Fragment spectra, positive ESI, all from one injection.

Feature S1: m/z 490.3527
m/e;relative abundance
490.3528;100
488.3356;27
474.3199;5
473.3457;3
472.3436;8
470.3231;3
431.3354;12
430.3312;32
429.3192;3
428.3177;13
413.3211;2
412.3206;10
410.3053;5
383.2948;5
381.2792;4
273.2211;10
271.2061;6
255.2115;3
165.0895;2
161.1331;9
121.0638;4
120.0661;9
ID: C29H48NO5+; most likely C29H47NO5 as [M+H]+. No structure assigned. (p = 0.86). Retention time: 4.4 min.
Peaks:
- 120.0661 C4H10NO3+
- 121.0638 C8H9O+
- 161.1331 C12H17+
- 271.2061 C19H27O+
- 273.2211 C19H29O+
- 381.2792 C26H37O2+
- 383.2948 C26H39O2+
- 410.3053 C27H40NO2+
- 412.3206 C27H42NO2+
- 430.3312 C27H44NO3+
- 474.3199 C28H44NO5+
- 490.3528 C29H48NO5+ (precursor)
Ranked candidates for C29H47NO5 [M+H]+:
- CC(=O)OC1CC(CO)CNC12OC1CC3C4CCC5CC(O)CCC5(C)C4CCC3(C)C1C2C (in silico): 0.10
- CC(=O)OC1CCC2(C)C(CCC3C2CCC2(C)C3CC3OC4(NCC(CO)CC4O)C(C)C32)C1 (in silico): 0.03
- none of these: 0.87

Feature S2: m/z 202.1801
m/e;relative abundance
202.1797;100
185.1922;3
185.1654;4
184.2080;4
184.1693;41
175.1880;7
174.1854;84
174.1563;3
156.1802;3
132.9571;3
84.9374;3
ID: C11H24NO2+; most likely C11H23NO2 as [M+H]+. No structure assigned. A better scan would help confirm this. (p = 0.84). Retention time: 4.4 min.
Peaks:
- 174.1854 C10H24NO+
- 184.1693 C11H22NO+
- 202.1797 C11H24NO2+ (precursor)

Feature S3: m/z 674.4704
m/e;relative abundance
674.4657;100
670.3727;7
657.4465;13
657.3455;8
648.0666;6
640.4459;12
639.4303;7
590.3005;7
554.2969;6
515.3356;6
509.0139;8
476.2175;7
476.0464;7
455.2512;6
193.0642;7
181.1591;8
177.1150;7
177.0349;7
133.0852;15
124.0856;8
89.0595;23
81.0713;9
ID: Tentative composition C32H68NO13+. The call may need more than this one scan. Retention time: 4.4 min.

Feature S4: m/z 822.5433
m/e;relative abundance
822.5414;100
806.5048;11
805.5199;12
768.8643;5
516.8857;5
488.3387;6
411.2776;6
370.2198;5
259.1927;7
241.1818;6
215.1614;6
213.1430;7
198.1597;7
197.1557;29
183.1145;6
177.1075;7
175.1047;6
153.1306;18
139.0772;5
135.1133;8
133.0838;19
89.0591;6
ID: Fragments with one fitting formula: 89.0591 C4H9O2+. Commonly read as 89.0591 (polyethylene glycol unit), though other structures fit. Retention time: 4.4 min.

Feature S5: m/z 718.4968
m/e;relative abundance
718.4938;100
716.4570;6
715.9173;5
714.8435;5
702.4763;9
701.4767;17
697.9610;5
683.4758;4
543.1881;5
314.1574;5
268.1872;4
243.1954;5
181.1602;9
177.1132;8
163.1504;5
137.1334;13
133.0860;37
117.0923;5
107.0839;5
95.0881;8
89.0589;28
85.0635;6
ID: Fragments with one fitting formula: 133.0860 C6H13O3+. Commonly read as 133.0860 (polyethylene glycol unit), though other structures fit. Retention time: 4.4 min.

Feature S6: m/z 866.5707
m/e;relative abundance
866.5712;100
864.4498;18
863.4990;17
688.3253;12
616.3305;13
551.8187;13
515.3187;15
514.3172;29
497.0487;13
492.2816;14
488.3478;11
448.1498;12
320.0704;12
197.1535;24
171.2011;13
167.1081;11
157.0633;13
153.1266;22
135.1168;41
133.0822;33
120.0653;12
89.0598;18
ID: Tentative composition C40H84NO18+. This ion alone may not settle the call. Retention time: 4.4 min.

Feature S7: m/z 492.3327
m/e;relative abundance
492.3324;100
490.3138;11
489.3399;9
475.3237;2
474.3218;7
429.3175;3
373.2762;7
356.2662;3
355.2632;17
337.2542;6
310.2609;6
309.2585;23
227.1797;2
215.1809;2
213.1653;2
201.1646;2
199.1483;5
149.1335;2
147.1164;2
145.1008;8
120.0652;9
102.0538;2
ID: C28H46NO6+; most likely C28H45NO6 as [M+H]+. No structure assigned. Retention time: 4.4 min.

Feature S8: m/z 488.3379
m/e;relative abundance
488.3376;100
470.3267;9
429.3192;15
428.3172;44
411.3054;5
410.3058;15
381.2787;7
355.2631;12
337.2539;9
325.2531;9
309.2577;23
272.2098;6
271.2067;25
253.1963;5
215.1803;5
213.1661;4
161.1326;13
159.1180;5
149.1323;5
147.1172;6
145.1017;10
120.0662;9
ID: Ion formula C29H46NO5+; adduct and structure open. Retention time: 4.4 min.

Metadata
Sample origin: Homo sapiens
Instrument: maXis impact HD
Preparation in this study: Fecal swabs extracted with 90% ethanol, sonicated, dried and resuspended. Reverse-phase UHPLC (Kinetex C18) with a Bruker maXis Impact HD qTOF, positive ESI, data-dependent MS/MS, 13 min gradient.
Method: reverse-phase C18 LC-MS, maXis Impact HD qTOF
Extract: 90% ethanol-water
Material: stool (fecal swab)
Dataset: American Gut Phase 1 - Metabolomics
